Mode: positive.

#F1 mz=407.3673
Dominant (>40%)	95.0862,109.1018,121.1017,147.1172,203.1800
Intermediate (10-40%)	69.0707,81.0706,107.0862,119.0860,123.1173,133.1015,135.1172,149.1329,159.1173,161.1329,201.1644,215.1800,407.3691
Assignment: Fragments with one fitting formula: 161.1329 C12H17+, 159.1173 C12H15+, 149.1329 C11H17+, 119.0860 C9H11+, 109.1018 C8H13+, 107.0862 C8H11+, 95.0862 C7H11+. No confident formula. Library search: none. Retention time: 441 s.

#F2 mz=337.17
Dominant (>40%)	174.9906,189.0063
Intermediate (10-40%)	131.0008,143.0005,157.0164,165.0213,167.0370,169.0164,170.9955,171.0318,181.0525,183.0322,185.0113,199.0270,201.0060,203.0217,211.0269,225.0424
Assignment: Likely nickel adduct ion: NiC15H35O2S+. (p = 0.66). Retention time: 443 s.

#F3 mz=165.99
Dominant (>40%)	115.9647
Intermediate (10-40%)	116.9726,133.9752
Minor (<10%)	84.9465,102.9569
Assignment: Reads as inorganic or metal-containing ion. (p = 0.80). Retention time: 443 s.

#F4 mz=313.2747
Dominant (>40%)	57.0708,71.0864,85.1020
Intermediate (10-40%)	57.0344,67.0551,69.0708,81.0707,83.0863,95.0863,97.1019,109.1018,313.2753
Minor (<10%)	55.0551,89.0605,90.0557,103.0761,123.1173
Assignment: Fragments with one fitting formula: 109.1018 C8H13+. No confident formula. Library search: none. Retention time: 444 s.

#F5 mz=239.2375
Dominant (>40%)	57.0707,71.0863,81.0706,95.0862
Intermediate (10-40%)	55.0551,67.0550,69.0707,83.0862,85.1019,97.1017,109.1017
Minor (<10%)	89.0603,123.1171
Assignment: Fragments with one fitting formula: 109.1017 C8H13+, 97.1017 C7H13+, 95.0862 C7H11+. No confident formula. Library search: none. Retention time: 444 s.

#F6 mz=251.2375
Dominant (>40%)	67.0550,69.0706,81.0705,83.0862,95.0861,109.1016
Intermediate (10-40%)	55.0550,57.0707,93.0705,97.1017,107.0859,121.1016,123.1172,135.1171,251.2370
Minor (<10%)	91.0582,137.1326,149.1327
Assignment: Fragments with one fitting formula: 149.1327 C11H17+, 137.1326 C10H17+, 109.1016 C8H13+, 107.0859 C8H11+, 97.1017 C7H13+, 95.0861 C7H11+, 93.0705 C7H9+. No confident formula. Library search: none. Retention time: 445 s.

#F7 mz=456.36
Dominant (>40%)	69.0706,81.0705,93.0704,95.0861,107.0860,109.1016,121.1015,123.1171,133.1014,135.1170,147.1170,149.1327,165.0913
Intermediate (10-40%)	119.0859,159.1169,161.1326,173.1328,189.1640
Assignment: Fragments with one fitting formula: 173.1328 C13H17+, 165.0913 C10H13O2+, 161.1326 C12H17+, 159.1169 C12H15+, 149.1327 C11H17+, 119.0859 C9H11+, 109.1016 C8H13+, 107.0860 C8H11+, 95.0861 C7H11+, 93.0704 C7H9+, 81.0705 C6H9+. No confident formula. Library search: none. Retention time: 446 s.

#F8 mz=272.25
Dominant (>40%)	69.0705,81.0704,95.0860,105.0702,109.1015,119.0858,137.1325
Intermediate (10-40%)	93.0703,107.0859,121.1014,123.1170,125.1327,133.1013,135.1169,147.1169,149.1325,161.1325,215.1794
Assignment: No confident formula. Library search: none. Retention time: 447 s.

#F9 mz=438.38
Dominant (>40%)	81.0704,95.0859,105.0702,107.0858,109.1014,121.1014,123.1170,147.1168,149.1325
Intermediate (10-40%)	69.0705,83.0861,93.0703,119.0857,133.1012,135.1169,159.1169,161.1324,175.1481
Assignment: Fragments with one fitting formula: 161.1324 C12H17+, 159.1169 C12H15+, 149.1325 C11H17+, 119.0857 C9H11+, 109.1014 C8H13+, 107.0858 C8H11+, 105.0702 C8H9+, 95.0859 C7H11+, 93.0703 C7H9+, 83.0861 C6H11+, 81.0704 C6H9+. No confident formula. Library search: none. Retention time: 448 s.

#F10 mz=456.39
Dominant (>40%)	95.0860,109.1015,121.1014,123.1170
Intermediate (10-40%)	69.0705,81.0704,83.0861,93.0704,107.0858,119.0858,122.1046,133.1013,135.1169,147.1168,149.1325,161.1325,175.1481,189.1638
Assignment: Best ion formula, uncertain: C31H51O2+. The selected precursor is its M+1 isotope peak. (p = 0.70). Retention time: 448 s.

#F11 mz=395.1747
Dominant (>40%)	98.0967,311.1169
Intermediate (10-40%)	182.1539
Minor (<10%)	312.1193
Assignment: Fragments with one fitting formula: 98.0967 C6H12N+. No confident formula. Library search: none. Retention time: 452 s.

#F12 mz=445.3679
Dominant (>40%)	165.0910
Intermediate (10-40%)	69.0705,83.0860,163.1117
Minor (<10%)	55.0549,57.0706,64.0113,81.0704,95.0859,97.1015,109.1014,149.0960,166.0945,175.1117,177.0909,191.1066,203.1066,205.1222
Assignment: Fragments with one fitting formula: 163.1117 C11H15O+, 149.0960 C10H13O+, 109.1014 C8H13+, 97.1015 C7H13+, 95.0859 C7H11+, 83.0860 C6H11+, 81.0704 C6H9+, 69.0705 C5H9+. No confident formula. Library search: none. Retention time: 452 s.

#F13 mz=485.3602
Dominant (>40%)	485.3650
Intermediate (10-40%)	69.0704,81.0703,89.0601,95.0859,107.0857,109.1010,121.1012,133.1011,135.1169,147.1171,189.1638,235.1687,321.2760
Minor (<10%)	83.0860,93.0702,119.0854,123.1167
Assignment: Fragments with one fitting formula: 119.0854 C9H11+, 109.1010 C8H13+, 107.0857 C8H11+, 95.0859 C7H11+, 93.0702 C7H9+, 89.0601 C4H9O2+, 83.0860 C6H11+, 81.0703 C6H9+, 69.0704 C5H9+. No confident formula. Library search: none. Retention time: 452 s.

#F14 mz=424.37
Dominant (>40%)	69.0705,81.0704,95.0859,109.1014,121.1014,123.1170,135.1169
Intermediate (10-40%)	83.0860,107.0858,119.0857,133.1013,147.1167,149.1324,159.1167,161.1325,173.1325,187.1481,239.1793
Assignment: Fragments with one fitting formula: 173.1325 C13H17+, 161.1325 C12H17+, 159.1167 C12H15+, 149.1324 C11H17+, 119.0857 C9H11+, 109.1014 C8H13+, 107.0858 C8H11+, 95.0859 C7H11+, 83.0860 C6H11+, 81.0704 C6H9+, 69.0705 C5H9+. No confident formula. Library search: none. Retention time: 453 s.

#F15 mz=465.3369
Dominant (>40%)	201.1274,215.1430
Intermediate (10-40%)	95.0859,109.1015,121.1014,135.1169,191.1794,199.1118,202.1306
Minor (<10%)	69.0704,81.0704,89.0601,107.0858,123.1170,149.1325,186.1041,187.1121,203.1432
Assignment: Fragments with one fitting formula: 109.1015 C8H13+, 107.0858 C8H11+, 95.0859 C7H11+, 89.0601 C4H9O2+, 81.0704 C6H9+. No confident formula. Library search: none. Retention time: 454 s.

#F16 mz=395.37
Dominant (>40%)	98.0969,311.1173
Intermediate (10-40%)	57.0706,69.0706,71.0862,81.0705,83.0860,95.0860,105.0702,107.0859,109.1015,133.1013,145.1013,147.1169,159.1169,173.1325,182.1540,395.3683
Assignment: Fragments with one fitting formula: 173.1325 C13H17+, 159.1169 C12H15+, 109.1015 C8H13+, 107.0859 C8H11+, 105.0702 C8H9+, 98.0969 C6H12N+, 95.0860 C7H11+, 83.0860 C6H11+, 81.0705 C6H9+. No confident formula. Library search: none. Retention time: 455 s.

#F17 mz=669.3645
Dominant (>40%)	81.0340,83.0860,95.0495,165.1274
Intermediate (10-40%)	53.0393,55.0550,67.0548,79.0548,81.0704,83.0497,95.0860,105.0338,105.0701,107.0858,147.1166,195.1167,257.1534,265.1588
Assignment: Fragments with one fitting formula: 165.1274 C11H17O+, 107.0858 C8H11+, 105.0701 C8H9+, 95.0860 C7H11+, 95.0495 C6H7O+, 83.0860 C6H11+, 83.0497 C5H7O+, 81.0704 C6H9+, 81.0340 C5H5O+, 79.0548 C6H7+, 67.0548 C5H7+. No confident formula. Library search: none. Retention time: 457 s.

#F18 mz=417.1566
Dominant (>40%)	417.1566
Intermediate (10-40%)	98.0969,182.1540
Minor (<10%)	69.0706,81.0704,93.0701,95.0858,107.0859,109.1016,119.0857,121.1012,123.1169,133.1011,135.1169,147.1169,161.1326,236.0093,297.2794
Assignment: Fragments with one fitting formula: 161.1326 C12H17+, 119.0857 C9H11+, 109.1016 C8H13+, 107.0859 C8H11+, 98.0969 C6H12N+, 95.0858 C7H11+, 93.0701 C7H9+, 81.0704 C6H9+. No confident formula. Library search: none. Retention time: 457 s.

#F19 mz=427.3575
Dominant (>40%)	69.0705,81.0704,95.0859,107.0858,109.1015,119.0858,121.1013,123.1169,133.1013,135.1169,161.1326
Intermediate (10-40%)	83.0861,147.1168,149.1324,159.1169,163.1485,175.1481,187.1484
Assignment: Fragments with one fitting formula: 163.1485 C12H19+, 161.1326 C12H17+, 159.1169 C12H15+, 149.1324 C11H17+, 119.0858 C9H11+, 109.1015 C8H13+, 107.0858 C8H11+, 95.0859 C7H11+, 83.0861 C6H11+, 81.0704 C6H9+. No confident formula. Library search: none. Retention time: 458 s.

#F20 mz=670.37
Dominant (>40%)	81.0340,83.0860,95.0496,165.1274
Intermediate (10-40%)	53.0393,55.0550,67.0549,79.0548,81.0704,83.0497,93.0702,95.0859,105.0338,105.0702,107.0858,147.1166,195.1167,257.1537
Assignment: Fragments with one fitting formula: 165.1274 C11H17O+, 107.0858 C8H11+, 105.0702 C8H9+, 95.0859 C7H11+, 95.0496 C6H7O+, 93.0702 C7H9+, 83.0860 C6H11+, 83.0497 C5H7O+, 81.0704 C6H9+, 81.0340 C5H5O+, 79.0548 C6H7+. No confident formula. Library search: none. Retention time: 458 s.

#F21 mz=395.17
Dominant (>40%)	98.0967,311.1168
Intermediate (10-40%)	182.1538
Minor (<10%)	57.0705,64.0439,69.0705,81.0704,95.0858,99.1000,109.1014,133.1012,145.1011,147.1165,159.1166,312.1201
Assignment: Fragments with one fitting formula: 159.1166 C12H15+, 98.0967 C6H12N+, 95.0858 C7H11+, 81.0704 C6H9+, 69.0705 C5H9+. No confident formula. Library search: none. Retention time: 458 s.

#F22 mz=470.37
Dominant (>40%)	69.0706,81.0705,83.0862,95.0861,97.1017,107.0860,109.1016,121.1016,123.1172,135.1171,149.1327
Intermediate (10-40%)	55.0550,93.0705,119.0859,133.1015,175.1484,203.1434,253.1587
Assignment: C31H49O3+; most likely C31H48O3 as [M+H]+. No structure assigned. The selected precursor is its M+1 isotope peak. (p = 0.77). Retention time: 459 s.

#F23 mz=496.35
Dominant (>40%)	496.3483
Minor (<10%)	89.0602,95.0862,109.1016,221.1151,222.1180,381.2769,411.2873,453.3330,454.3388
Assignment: Best ion formula, uncertain: C32H47O4+. The selected precursor is its M+1 isotope peak. Retention time: 460 s.

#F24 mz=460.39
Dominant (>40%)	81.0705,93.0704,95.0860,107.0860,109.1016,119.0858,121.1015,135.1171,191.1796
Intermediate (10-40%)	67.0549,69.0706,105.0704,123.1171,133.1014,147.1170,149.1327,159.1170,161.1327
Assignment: Fragments with one fitting formula: 161.1327 C12H17+, 159.1170 C12H15+, 149.1327 C11H17+, 119.0858 C9H11+, 109.1016 C8H13+, 107.0860 C8H11+, 105.0704 C8H9+, 95.0860 C7H11+, 93.0704 C7H9+, 81.0705 C6H9+. No confident formula. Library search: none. Retention time: 460 s.

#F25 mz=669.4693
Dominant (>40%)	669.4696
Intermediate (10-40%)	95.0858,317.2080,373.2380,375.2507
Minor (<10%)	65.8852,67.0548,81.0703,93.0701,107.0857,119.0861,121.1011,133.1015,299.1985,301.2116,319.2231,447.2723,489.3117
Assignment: Fragments with one fitting formula: 119.0861 C9H11+, 107.0857 C8H11+, 95.0858 C7H11+, 93.0701 C7H9+, 81.0703 C6H9+, 67.0548 C5H7+. No confident formula. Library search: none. Retention time: 461 s.

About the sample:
Sample origin: Euphorbiaceae
Mass spectrometer: Q-Exactive Plus
Preparation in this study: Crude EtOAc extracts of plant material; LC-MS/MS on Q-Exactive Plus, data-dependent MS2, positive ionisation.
Material: plant crude extract
Extract: ethyl acetate
Method: Q-Exactive Plus, ddMS2, positive mode
Setting: New Caledonia
Data set: New Caledonian Euphorbiaceae part2
